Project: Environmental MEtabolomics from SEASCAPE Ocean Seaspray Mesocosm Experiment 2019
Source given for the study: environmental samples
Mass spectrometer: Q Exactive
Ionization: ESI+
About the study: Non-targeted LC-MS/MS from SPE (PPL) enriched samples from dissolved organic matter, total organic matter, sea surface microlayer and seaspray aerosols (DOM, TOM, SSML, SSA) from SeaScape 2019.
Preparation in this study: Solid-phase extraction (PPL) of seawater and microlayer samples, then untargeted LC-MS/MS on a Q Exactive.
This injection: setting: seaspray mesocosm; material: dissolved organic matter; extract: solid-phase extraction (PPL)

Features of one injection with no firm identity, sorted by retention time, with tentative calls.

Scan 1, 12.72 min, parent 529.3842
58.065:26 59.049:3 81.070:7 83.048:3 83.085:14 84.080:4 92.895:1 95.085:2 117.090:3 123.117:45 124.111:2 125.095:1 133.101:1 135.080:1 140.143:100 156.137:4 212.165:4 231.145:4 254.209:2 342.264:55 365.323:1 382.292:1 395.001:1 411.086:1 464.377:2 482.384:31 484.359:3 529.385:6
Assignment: Likely formula C28H52N2O7 ([M+H]+, ion C28H53N2O7+).
Peak formulas, by exact mass: 58.065 C3H8N+; 81.070 C6H9+; 83.085 C6H11+; 123.117 C9H15+; 140.143 C9H18N+; 342.264 C19H36NO4+; 529.385 C28H53N2O7+ (precursor)

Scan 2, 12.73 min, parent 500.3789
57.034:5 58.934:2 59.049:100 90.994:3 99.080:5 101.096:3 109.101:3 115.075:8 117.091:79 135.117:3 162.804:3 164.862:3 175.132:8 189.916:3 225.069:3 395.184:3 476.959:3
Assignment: Likely PPG (8), CC(O)COC(C)COC(C)COC(C)COC(C)COC(C)COC(C)COC(C)CO (C24H50O9, [M+NH4]+).
Peak formulas, by exact mass: 57.034 C3H5O+; 59.049 C3H7O+; 99.080 C6H11O+; 115.075 C6H11O2+; 117.091 C6H13O2+; 175.132 C9H19O3+
Possible structures for C24H50O9 [M+NH4]+ (probability): PPG (8), CC(O)COC(C)COC(C)COC(C)COC(C)COC(C)COC(C)COC(C)CO (0.71); CC(O)COC(C)COC(C)COC(C)COCC(C)OCC(C)OCC(C)OCC(C)O (0.06); not listed (0.23)

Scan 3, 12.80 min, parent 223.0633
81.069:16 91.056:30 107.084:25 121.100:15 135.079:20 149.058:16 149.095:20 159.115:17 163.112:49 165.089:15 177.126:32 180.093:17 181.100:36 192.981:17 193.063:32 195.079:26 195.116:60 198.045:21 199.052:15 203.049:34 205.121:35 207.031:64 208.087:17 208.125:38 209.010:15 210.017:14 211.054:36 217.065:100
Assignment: Not annotated.

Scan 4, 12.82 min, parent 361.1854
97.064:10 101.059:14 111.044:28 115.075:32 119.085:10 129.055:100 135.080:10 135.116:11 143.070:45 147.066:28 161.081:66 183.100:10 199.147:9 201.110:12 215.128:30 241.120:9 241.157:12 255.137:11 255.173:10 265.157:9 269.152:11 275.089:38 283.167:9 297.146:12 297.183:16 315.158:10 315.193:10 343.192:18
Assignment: Likely formula C17H28O8 ([M+H]+, ion C17H29O8+).
Peak formulas, by exact mass: 97.064 C6H9O+; 101.059 C5H9O2+; 111.044 C6H7O2+; 115.075 C6H11O2+; 119.085 C9H11+; 129.055 C6H9O3+; 135.080 C9H11O+; 135.116 C10H15+; 143.070 C7H11O3+; 147.066 C6H11O4+; 161.081 C7H13O4+; 199.147 C15H19+; 215.128 C11H19O4+

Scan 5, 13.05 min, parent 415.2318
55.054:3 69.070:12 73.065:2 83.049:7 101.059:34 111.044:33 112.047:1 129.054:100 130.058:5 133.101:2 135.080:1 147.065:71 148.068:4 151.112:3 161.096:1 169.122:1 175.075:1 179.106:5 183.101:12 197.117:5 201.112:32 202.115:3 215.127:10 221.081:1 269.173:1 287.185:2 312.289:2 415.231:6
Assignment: Likely formula C21H34O8 ([M+H]+, ion C21H35O8+).
Peak formulas, by exact mass: 69.070 C5H9+; 83.049 C5H7O+; 101.059 C5H9O2+; 111.044 C6H7O2+; 129.054 C6H9O3+; 147.065 C6H11O4+; 179.106 C11H15O2+; 183.101 C10H15O3+; 197.117 C11H17O3+; 201.112 C10H17O4+; 215.127 C11H19O4+; 415.231 C21H35O8+ (precursor)

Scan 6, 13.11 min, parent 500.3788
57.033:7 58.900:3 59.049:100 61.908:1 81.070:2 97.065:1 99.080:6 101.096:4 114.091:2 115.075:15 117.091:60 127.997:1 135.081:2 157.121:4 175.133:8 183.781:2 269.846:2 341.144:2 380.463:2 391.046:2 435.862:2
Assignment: Likely PPG (8), CC(O)COC(C)COC(C)COC(C)COC(C)COC(C)COC(C)COC(C)CO (C24H50O9, [M+NH4]+).
Peak formulas, by exact mass: 57.033 C3H5O+; 59.049 C3H7O+; 99.080 C6H11O+; 101.096 C6H13O+; 115.075 C6H11O2+; 117.091 C6H13O2+; 175.133 C9H19O3+
Possible structures for C24H50O9 [M+NH4]+ (probability): PPG (8), CC(O)COC(C)COC(C)COC(C)COC(C)COC(C)COC(C)COC(C)CO (0.71); CC(O)COC(C)COC(C)COC(C)COCC(C)OCC(C)OCC(C)OCC(C)O (0.06); not listed (0.23)

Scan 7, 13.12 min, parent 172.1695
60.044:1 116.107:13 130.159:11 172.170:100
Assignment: Likely N,N-Dibutylacetamide, CCCCN(CCCC)C(C)=O (C10H21NO, [M+H]+).
Peak formulas, by exact mass: 60.044 C2H6NO+; 116.107 C6H14NO+ from *N(CCCC)C(C)=O; 130.159 C8H20N+ loss of C2H2O; 172.170 C10H22NO+ (precursor)
Possible structures for C10H21NO [M+H]+ (probability): N,N-Dibutylacetamide, CCCCN(CCCC)C(C)=O (0.71); not listed (0.29)

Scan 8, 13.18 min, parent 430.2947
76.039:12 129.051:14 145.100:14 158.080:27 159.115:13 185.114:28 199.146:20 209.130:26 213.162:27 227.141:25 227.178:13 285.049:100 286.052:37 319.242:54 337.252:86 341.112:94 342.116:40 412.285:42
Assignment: Best ion formula, uncertain: C26H40NO4+. Another ion of the same compound would help confirm this. Much of the strong signal is not assigned to this ion.
